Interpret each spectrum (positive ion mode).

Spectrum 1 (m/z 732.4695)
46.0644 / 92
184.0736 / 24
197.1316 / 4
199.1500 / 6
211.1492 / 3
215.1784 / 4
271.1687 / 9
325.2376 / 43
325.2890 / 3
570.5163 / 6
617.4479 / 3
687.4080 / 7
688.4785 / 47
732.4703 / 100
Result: Losses from the precursor: CO2 to 688.4785. By mass alone: 46.0644 C2H8N+. No confident formula. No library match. Elutes at 5.9 min.

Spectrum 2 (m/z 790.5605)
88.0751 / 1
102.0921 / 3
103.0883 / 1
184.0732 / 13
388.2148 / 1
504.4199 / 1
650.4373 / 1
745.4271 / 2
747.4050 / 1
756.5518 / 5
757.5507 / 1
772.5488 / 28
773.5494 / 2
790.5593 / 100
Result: Tentative composition C42H81NO10P+. Elutes at 5.4 min.
Fragment ions: m/z 102.0921 C5H12NO+; m/z 184.0732 C5H15NO4P+; m/z 772.5488 C42H79NO9P+ (H2O lost); m/z 790.5593 precursor

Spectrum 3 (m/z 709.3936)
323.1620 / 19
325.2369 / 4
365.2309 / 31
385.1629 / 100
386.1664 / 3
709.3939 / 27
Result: Formula candidates: C41H57O10+ (90% of fragment height). Top candidate: [M+H]+ of C41H56O10. If C41H57O10+: fragment formulas: 385.1629 C22H25O6+, 365.2309 C21H33O5+, 325.2369 C19H33O4+, 323.1620 C21H23O3+. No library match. Elutes at 5.8 min.

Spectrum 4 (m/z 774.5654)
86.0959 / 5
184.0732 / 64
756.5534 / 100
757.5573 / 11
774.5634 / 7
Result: Likely formula C42H80NO9P ([M+H]+, ion C42H81NO9P+). Class: Glycerophospholipids. Elutes at 5.4 min.
Fragment ions: m/z 86.0959 C5H12N+; m/z 184.0732 C5H15NO4P+; m/z 756.5534 C42H79NO8P+ (H2O lost); m/z 774.5634 precursor

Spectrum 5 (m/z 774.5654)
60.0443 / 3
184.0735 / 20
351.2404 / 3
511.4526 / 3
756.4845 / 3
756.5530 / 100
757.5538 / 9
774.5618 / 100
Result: Probably PC 34:2;O, C42H80NO9P, as [M+H]+. Elutes at 5.5 min.
Fragment ions: m/z 184.0735 C5H15NO4P+; m/z 756.5530 C42H79NO8P+ (H2O lost); m/z 774.5618 precursor

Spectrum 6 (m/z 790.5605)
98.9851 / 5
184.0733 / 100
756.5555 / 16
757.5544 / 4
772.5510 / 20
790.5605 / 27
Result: Probably PC 34:2;O2, C42H80NO10P, as [M+H]+. Elutes at 5.5 min.
Fragment ions: m/z 184.0733 C5H15NO4P+; m/z 772.5510 C42H79NO9P+ (H2O lost); m/z 790.5605 precursor

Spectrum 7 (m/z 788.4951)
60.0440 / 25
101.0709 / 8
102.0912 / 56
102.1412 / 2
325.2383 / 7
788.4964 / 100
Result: By mass alone: 102.0912 C5H12NO+, 101.0709 C4H9N2O+, 60.0440 C2H6NO+. No confident formula. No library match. Elutes at 5.9 min.

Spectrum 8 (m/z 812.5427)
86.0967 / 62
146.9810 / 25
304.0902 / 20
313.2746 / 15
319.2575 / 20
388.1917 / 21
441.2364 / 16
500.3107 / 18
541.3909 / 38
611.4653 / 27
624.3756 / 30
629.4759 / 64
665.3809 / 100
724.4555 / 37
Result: Tentative composition C42H80NNaO10P+. Class: Glycerophospholipids. This ion alone may not settle the call. Elutes at 5.4 min.
Fragment ions: m/z 86.0967 C5H12N+; m/z 146.9810 C2H5NaO4P+; m/z 304.0902 C10H20NNaO6P+; m/z 313.2746 C19H37O3+; m/z 624.3756 C32H58NaO8P+•

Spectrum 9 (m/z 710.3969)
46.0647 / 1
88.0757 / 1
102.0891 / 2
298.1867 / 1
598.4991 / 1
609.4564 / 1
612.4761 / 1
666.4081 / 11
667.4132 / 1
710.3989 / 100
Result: Losses from the precursor: CO2 to 666.4081. By mass alone: 88.0757 C4H10NO+, 46.0647 C2H8N+. No confident formula. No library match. Elutes at 5.8 min.

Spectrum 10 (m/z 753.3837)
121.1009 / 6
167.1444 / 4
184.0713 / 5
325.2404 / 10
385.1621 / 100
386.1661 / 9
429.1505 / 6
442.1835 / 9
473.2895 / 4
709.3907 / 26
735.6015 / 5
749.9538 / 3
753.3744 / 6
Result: Losses from the precursor: CO2 to 709.3907. By mass alone: 121.1009 C9H13+. No confident formula. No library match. Elutes at 5.7 min.

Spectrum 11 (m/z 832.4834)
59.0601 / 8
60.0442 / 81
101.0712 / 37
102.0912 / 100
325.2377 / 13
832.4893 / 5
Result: By mass alone: 102.0912 C5H12NO+, 101.0712 C4H9N2O+, 60.0442 C2H6NO+, 59.0601 C2H7N2+. No confident formula. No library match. Elutes at 5.6 min.

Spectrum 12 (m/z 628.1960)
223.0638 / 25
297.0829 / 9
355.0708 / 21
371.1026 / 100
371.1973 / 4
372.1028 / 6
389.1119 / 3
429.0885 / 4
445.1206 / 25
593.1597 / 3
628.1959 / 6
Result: Reads as siloxane background ion. Elutes at 6.0 min.

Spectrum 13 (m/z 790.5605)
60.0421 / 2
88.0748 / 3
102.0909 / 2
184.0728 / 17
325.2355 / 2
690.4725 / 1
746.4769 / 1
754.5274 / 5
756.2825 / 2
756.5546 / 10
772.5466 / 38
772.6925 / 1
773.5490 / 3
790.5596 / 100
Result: Tentative composition C42H81NO10P+. Elutes at 5.5 min.
Fragment ions: m/z 88.0748 C4H10NO+; m/z 102.0909 C5H12NO+; m/z 184.0728 C5H15NO4P+; m/z 325.2355 C19H33O4+; m/z 772.5466 C42H79NO9P+ (H2O lost); m/z 790.5596 precursor

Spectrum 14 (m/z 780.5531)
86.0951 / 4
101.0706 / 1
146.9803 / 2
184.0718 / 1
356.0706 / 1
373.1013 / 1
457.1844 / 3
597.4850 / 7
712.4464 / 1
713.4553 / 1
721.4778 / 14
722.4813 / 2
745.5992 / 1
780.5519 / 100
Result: Probably PC 34:2, C42H80NO8P, as [M+Na]+. Elutes at 6.0 min.
Fragment ions: m/z 457.1844 C19H33NNaO8P+•; m/z 721.4778 C39H71NaO8P+ (C3H9N lost); m/z 780.5519 precursor

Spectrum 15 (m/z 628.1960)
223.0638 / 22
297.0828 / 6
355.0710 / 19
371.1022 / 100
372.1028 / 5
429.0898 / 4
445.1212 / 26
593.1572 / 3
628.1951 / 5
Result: Reads as siloxane background ion. Elutes at 6.0 min.

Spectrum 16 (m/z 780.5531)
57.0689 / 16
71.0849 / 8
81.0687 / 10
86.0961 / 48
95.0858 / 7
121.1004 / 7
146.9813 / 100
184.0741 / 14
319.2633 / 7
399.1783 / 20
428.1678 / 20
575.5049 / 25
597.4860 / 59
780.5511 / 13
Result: Likely formula C42H80NO8P ([M+Na]+, ion C42H80NNaO8P+). Class: Glycerophospholipids. Elutes at 5.8 min.
Fragment ions: m/z 57.0689 C4H9+; m/z 71.0849 C5H11+; m/z 81.0687 C6H9+; m/z 86.0961 C5H12N+; m/z 95.0858 C7H11+; m/z 121.1004 C9H13+; m/z 146.9813 C2H5NaO4P+; m/z 319.2633 C21H35O2+; m/z 780.5511 precursor

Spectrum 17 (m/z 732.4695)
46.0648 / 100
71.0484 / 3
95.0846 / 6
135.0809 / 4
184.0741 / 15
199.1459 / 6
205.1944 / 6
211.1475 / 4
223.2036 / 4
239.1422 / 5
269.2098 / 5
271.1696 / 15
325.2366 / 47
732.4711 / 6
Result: By mass alone: 95.0846 C7H11+, 46.0648 C2H8N+. No confident formula. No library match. Elutes at 5.9 min.

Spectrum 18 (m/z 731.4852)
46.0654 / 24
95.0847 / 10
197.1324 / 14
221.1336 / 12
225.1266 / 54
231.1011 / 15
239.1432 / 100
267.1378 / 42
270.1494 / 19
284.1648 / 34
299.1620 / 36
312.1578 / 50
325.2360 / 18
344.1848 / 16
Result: By mass alone: 95.0847 C7H11+, 46.0654 C2H8N+. Formula candidates: C41H67N2O9+ (93% of fragment height). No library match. Elutes at 5.5 min.

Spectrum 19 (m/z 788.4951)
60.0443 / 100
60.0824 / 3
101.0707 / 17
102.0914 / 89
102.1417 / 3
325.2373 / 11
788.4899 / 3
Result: By mass alone: 102.0914 C5H12NO+, 101.0707 C4H9N2O+, 60.0443 C2H6NO+. No confident formula. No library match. Elutes at 5.9 min.

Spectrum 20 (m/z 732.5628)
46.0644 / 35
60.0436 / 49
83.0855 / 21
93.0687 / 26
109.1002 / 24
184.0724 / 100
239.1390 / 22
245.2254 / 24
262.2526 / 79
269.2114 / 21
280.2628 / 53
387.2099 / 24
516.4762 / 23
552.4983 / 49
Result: Losses from the precursor: C6H12O6 to 552.4983. By mass alone: 109.1002 C8H13+, 93.0687 C7H9+, 83.0855 C6H11+, 60.0436 C2H6NO+, 46.0644 C2H8N+. No confident formula. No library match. Elutes at 5.8 min.

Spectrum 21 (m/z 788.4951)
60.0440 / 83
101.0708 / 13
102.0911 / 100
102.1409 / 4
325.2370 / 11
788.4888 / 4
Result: By mass alone: 101.0708 C4H9N2O+, 60.0440 C2H6NO+. No confident formula. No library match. Elutes at 5.8 min.

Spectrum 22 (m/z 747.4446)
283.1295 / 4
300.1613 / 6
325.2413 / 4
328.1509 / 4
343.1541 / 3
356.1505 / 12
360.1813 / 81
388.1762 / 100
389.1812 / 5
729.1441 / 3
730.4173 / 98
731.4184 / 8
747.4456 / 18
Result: Losses from the precursor: NH3 to 730.4173. Formula candidates: C46H59N4O5+ (87% of fragment height). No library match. Elutes at 5.1 min.

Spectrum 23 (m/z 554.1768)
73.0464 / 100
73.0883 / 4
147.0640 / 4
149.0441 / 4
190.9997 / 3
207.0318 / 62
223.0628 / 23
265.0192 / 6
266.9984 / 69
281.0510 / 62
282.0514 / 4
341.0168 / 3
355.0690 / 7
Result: Reads as siloxane background ion. Elutes at 5.2 min.

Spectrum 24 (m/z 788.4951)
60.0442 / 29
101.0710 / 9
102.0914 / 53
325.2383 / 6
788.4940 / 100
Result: By mass alone: 102.0914 C5H12NO+, 101.0710 C4H9N2O+, 60.0442 C2H6NO+. No confident formula. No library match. Elutes at 5.9 min.

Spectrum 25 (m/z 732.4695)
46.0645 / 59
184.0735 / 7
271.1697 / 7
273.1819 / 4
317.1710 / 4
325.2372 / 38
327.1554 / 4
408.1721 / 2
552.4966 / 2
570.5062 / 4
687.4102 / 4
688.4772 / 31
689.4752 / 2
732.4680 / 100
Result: Losses from the precursor: CO2 to 688.4772. By mass alone: 46.0645 C2H8N+. No confident formula. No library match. Elutes at 5.9 min.

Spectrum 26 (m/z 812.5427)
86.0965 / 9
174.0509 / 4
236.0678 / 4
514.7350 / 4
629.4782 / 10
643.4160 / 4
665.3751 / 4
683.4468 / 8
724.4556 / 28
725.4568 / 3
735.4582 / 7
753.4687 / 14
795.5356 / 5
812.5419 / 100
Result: Ion formula C42H80NNaO10P+; adduct and structure open. Class: Glycerophospholipids. This ion alone may not settle the call. Elutes at 5.4 min.
Fragment ions: m/z 86.0965 C5H12N+; m/z 753.4687 C39H71NaO10P+ (C3H9N lost); m/z 795.5356 C42H79NNaO9P+•; m/z 812.5419 precursor

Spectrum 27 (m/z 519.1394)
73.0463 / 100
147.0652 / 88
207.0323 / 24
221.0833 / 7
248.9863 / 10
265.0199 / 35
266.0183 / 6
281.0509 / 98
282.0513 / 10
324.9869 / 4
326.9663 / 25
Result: Reads as siloxane background ion. Elutes at 5.3 min.

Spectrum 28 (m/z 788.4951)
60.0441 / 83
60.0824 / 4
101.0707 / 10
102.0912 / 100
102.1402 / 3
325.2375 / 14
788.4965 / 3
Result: By mass alone: 101.0707 C4H9N2O+, 60.0441 C2H6NO+. No confident formula. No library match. Elutes at 5.9 min.

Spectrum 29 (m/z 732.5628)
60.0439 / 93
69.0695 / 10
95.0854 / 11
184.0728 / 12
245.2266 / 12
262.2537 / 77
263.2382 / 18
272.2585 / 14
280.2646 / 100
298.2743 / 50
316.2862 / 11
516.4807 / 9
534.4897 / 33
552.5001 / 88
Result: Ion formula C40H78NO10+; adduct and structure open. Elutes at 5.7 min.
Fragment ions: m/z 60.0439 C2H6NO+; m/z 69.0695 C5H9+; m/z 95.0854 C7H11+; m/z 184.0728 C9H12O4+•; m/z 245.2266 C18H29+; m/z 262.2537 C18H32N+; m/z 272.2585 C16H34NO2+; m/z 298.2743 C18H36NO2+; m/z 534.4897 C34H64NO3+; m/z 552.5001 C34H66NO4+

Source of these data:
Sample origin: Thapsia garganica
Preparation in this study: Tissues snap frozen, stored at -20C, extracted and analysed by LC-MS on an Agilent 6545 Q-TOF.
Study: Thapsia Chemical Defense
Tags: Thapsia, Chemical defense, Thapsigargin, Nortrilobolide
Accession: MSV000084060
